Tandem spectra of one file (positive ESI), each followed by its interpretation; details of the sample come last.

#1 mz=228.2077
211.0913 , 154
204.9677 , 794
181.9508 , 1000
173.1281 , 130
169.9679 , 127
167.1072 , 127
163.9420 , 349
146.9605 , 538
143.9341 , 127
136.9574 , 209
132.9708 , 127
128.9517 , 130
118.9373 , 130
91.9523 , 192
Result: Tentative composition C12H26N3O+. The call may need more than this one scan. Much of the strong signal is not assigned to this ion. Observed at 87 s.

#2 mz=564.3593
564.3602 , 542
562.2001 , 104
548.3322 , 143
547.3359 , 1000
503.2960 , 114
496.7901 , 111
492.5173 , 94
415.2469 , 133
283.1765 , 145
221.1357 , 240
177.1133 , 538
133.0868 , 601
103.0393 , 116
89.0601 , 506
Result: Composition C24H54NO13+; not identified further. This scan alone may not settle the call. Observed at 109 s.

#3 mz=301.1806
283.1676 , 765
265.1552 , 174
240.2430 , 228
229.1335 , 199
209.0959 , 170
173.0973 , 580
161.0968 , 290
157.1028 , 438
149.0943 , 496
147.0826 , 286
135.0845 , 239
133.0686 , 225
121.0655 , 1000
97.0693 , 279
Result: Composition C19H25O3+; not identified further. Observed at 161 s.

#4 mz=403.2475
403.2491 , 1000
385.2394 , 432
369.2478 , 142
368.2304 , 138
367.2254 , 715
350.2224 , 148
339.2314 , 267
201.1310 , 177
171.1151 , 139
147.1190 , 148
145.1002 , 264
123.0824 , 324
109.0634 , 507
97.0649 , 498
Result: Composition C24H35O5+; not identified further. This scan alone may not settle the call. Observed at 174 s.

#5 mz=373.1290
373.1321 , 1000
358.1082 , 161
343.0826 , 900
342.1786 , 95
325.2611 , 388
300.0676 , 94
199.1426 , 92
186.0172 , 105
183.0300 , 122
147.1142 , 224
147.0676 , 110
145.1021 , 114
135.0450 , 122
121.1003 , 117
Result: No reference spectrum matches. No confident formula. By mass alone: 145.1021 C11H13+. Observed at 213 s.

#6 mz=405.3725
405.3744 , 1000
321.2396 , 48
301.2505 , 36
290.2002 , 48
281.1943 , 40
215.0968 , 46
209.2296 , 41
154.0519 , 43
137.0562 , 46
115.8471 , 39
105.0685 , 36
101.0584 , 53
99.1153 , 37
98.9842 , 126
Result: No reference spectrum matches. No confident formula. Observed at 517 s.

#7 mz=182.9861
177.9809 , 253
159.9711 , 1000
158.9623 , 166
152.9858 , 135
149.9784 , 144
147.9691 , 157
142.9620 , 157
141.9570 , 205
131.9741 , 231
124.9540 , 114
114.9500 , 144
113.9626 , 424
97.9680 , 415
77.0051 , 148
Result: Reads as inorganic or metal-containing ion. Observed at 682 s.

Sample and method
Organism: Homo sapiens
Mass spectrometer: maXis
Preparation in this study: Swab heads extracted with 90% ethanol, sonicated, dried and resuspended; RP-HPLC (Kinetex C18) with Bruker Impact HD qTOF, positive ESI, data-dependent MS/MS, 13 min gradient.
Material: feces (swab extract)
Extract: 90% ethanol
Method: RP C18 LC-MS/MS positive, maXis qTOF
Data set: AMG 500 antibiotics 09222016
Accession: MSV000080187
